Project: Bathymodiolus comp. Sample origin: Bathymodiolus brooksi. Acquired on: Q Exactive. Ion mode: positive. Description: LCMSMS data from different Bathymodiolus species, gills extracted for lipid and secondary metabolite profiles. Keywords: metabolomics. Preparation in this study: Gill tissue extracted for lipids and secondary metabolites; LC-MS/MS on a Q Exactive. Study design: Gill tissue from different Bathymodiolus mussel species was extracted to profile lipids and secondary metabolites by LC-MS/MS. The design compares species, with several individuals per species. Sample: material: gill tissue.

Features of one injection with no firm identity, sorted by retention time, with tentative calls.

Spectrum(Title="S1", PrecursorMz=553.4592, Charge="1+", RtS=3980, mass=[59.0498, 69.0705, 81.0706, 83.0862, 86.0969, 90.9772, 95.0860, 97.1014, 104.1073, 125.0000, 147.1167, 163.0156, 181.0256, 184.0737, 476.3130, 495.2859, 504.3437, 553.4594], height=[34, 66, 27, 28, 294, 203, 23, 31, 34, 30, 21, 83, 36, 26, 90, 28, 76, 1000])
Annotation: Small ions: 104.1073 C5H14NO+, 97.1014 C7H13+, 95.0860 C7H11+, 86.0969 C5H12N+, 83.0862 C6H11+, 81.0706 C6H9+, 69.0705 C5H9+.

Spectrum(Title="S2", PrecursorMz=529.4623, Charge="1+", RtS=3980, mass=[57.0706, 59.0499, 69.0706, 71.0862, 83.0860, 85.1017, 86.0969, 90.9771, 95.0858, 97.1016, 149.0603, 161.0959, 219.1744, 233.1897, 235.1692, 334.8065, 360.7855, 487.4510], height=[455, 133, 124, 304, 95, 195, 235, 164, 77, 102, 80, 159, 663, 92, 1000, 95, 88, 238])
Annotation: Small ions: 97.1016 C7H13+, 95.0858 C7H11+, 86.0969 C5H12N+, 85.1017 C6H13+, 83.0860 C6H11+, 71.0862 C5H11+.

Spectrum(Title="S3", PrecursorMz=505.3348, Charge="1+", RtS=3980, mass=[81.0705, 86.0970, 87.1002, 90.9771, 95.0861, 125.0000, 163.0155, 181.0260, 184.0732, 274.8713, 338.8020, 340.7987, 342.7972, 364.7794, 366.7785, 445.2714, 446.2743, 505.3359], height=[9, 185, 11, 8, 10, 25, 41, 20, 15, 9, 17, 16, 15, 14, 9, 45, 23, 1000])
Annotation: Small ions: 95.0861 C7H11+, 86.0970 C5H12N+.

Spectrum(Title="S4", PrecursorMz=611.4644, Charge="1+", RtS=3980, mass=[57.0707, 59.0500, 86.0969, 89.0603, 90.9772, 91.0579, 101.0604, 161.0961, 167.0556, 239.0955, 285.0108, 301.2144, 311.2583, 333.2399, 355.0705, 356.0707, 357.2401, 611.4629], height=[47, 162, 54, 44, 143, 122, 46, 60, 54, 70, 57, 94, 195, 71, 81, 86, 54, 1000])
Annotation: Small ions: 101.0604 C5H9O2+, 89.0603 C4H9O2+, 86.0969 C5H12N+.

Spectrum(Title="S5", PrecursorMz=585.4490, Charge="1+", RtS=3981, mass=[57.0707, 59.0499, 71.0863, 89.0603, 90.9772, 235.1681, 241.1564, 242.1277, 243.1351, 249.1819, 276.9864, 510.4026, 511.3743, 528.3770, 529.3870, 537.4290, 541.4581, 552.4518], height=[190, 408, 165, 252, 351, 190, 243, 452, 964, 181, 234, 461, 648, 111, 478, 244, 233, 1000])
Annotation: Best ion formula, uncertain: C35H62NaO5+. A better scan would help confirm this.

Spectrum(Title="S6", PrecursorMz=663.4540, Charge="1+", RtS=3981, mass=[57.0720, 439.2035, 495.2662, 496.2687, 522.4887, 551.3288, 552.3344], height=[30, 265, 1000, 106, 39, 255, 33], ann=["", "C26H32O4P+", "C30H40O4P+", "", "", "C34H48O4P+", ""])
Annotation: [M+H]+ of C42H63O4P, probably Tris(2,4-di-tert-butylphenyl)phosphate, CC(C)(C)c1ccc(OP(=O)(Oc2ccc(C(C)(C)C)cc2C(C)(C)C)Oc2ccc(C(C)(C)C)cc2C(C)(C)C)c(C(C)(C)C)c1. Likely class: Organic phosphoric acids and derivatives. (p = 0.82).
Ranked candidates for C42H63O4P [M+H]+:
- Tris(2,4-di-tert-butylphenyl)phosphate, CC(C)(C)c1ccc(OP(=O)(Oc2ccc(C(C)(C)C)cc2C(C)(C)C)Oc2ccc(C(C)(C)C)cc2C(C)(C)C)c(C(C)(C)C)c1 (0.82)
- something else (0.18)

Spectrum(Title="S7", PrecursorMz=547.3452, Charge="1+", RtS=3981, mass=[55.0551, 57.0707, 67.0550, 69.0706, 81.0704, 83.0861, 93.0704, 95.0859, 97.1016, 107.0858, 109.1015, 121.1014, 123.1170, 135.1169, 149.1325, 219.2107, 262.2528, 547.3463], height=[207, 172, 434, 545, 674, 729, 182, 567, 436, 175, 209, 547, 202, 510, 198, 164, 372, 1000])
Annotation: Small ions: 149.1325 C11H17+, 135.1169 C10H15+, 123.1170 C9H15+, 121.1014 C9H13+, 109.1015 C8H13+, 107.0858 C8H11+, 97.1016 C7H13+, 95.0859 C7H11+, 93.0704 C7H9+, 83.0861 C6H11+, 81.0704 C6H9+.

Spectrum(Title="S8", PrecursorMz=804.5514, Charge="1+", RtS=3982, mass=[59.0500, 66.9742, 71.0738, 81.0704, 86.0969, 95.0860, 146.9818, 184.0735, 339.2893, 599.5033, 600.5081, 621.4847, 622.4877], height=[40, 32, 41, 38, 451, 54, 1000, 43, 48, 161, 37, 620, 137], ann=["C3H7O+", "", "", "", "C5H12N+", "C7H11+", "C2H5NaO4P+", "", "", "C37H68NaO4+", "", "", ""])
Annotation: A weak lead: PC 36:4, C44H80NO8P, [M+Na]+. (p = 0.58)
